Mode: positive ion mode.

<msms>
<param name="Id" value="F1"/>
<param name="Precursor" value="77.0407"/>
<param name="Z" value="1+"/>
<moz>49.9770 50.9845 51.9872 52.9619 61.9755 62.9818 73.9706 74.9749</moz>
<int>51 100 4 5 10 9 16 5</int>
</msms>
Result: Reads as inorganic or metal-containing ion. Retention time: 153 s.

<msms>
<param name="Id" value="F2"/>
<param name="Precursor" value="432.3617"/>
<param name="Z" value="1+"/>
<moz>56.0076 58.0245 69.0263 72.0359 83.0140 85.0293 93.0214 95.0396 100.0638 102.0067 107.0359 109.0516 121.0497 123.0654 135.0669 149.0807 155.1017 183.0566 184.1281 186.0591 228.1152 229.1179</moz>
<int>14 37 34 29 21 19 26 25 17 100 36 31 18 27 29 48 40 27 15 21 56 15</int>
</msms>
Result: Low-mass fragments fit 85.0293 C4H5O2+, 83.0140 C4H3O2+. Retention time: 179 s.

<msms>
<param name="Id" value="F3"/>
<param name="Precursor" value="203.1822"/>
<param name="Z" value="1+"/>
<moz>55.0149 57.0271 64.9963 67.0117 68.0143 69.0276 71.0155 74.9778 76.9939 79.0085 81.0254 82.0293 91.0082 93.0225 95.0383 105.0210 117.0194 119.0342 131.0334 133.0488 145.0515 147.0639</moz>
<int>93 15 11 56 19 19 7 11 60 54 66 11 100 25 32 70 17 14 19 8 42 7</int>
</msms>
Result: Best ion formula, uncertain: C12H27S+. Much of the strong signal is not assigned to this ion. Retention time: 182 s.

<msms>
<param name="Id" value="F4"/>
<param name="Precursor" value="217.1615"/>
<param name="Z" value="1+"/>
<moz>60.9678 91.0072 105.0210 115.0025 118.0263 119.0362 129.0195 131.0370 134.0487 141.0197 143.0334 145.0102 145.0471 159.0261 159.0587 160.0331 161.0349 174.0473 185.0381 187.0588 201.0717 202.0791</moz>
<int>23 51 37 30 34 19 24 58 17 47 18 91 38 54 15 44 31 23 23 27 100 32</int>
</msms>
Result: Unassigned. Retention time: 185 s.

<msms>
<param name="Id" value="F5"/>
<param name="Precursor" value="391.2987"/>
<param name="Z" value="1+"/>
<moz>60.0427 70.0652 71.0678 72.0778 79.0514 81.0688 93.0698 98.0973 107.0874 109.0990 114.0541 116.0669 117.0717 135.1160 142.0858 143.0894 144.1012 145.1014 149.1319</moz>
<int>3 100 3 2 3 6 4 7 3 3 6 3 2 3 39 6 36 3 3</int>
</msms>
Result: Low-mass fragments fit 98.0973 C6H12N+, 70.0652 C4H8N+. Retention time: 217 s.

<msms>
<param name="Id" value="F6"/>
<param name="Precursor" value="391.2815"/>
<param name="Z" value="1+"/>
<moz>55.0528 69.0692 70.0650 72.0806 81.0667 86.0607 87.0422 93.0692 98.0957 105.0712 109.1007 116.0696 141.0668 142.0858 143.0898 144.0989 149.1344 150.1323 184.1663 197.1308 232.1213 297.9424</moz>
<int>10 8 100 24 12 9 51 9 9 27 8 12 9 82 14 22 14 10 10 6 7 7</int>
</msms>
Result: Low-mass fragments fit 116.0696 C5H10NO2+, 98.0957 C6H12N+, 86.0607 C4H8NO+, 72.0806 C4H10N+, 70.0650 C4H8N+, 69.0692 C5H9+, 55.0528 C4H7+. Retention time: 221 s.

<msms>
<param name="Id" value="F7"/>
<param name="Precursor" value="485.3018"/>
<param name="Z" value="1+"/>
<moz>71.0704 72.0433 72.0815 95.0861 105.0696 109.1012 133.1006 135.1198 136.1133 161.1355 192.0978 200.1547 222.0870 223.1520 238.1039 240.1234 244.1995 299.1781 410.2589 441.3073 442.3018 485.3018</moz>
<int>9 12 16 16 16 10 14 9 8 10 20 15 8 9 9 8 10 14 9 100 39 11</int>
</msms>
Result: Low-mass fragments fit 136.1133 C9H14N+, 109.1012 C8H13+, 95.0861 C7H11+, 72.0815 C4H10N+, 72.0433 C3H6NO+. Retention time: 228 s.

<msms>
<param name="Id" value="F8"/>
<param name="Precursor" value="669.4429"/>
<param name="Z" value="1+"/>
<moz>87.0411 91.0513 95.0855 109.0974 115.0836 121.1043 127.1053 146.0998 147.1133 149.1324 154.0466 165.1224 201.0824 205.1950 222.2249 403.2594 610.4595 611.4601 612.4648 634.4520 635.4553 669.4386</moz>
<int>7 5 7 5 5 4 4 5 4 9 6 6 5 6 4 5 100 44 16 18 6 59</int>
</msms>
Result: Low-mass fragments fit 165.1224 C6H17N2O3+, 149.1324 C11H17+, 95.0855 C7H11+. Retention time: 231 s.

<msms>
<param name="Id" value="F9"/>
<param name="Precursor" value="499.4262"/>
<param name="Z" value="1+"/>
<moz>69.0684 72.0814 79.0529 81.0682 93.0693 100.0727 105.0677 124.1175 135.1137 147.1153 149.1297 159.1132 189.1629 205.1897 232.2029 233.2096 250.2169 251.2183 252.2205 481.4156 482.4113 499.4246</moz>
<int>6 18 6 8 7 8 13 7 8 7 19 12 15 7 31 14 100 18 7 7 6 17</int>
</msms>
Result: The ion at 250.2169 would be the monomer if this is a proton-bound dimer. Low-mass fragments fit 72.0814 C4H10N+, 69.0684 C5H9+. Retention time: 231 s.

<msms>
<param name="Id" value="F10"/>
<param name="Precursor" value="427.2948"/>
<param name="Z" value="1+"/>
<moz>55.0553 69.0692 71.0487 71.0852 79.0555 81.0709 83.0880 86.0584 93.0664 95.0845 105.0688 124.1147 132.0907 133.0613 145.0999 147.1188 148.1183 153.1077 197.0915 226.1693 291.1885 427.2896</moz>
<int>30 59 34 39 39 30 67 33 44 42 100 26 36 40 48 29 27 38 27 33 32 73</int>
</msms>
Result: Low-mass fragments fit 86.0584 C4H8NO+, 81.0709 C6H9+, 79.0555 C6H7+, 71.0852 C5H11+, 69.0692 C5H9+, 55.0553 C4H7+. Retention time: 232 s.

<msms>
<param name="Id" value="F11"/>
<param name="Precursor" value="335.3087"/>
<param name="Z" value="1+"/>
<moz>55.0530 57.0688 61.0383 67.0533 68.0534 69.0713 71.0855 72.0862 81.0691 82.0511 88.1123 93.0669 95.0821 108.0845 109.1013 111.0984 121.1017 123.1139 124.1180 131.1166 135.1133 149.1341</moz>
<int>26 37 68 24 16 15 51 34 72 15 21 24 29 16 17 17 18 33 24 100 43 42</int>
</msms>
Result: Low-mass fragments fit 121.1017 C9H13+, 109.1013 C8H13+, 88.1123 C5H14N+, 71.0855 C5H11+, 69.0713 C5H9+, 57.0688 C4H9+, 55.0530 C4H7+. Retention time: 233 s.

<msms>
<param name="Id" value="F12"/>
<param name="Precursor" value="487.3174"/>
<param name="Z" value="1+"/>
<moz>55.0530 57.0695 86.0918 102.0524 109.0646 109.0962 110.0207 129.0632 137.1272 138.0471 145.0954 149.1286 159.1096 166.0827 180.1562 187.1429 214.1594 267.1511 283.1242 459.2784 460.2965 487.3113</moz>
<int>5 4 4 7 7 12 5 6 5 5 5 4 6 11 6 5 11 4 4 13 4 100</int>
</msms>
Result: Best ion formula, uncertain: C24H49NaO6P+. This ion alone may not settle the call. Retention time: 235 s.

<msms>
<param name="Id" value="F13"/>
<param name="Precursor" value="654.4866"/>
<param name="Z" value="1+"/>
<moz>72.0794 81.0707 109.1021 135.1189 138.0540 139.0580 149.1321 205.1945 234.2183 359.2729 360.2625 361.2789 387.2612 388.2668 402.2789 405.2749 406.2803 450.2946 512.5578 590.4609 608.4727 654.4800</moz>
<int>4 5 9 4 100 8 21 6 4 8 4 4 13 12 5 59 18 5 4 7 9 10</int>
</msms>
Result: Low-mass fragments fit 109.1021 C8H13+, 81.0707 C6H9+. Retention time: 235 s.

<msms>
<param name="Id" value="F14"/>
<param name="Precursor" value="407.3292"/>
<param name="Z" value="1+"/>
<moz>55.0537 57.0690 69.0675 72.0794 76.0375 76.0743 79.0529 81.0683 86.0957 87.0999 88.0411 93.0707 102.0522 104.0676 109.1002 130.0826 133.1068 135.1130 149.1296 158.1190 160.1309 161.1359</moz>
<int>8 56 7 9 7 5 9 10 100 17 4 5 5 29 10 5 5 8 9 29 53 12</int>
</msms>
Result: Low-mass fragments fit 86.0957 C5H12N+, 76.0743 C3H10NO+, 72.0794 C4H10N+, 57.0690 C4H9+, 55.0537 C4H7+. Retention time: 237 s.

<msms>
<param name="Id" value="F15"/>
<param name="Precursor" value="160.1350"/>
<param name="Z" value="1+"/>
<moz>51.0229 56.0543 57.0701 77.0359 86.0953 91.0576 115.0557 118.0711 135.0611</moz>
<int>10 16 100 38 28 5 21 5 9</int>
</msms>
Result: Low-mass fragments fit 57.0701 C4H9+. Retention time: 237 s.

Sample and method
Study organism: Marine sponges, algae and tunicates
Study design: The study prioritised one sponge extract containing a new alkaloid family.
Run details: extract: n-BuOH partition of EtOH extract; material: marine sponge n-BuOH extract; method: UPLC-QTOF MS/MS, Agilent 6545
Project: Marine Specimens Lab
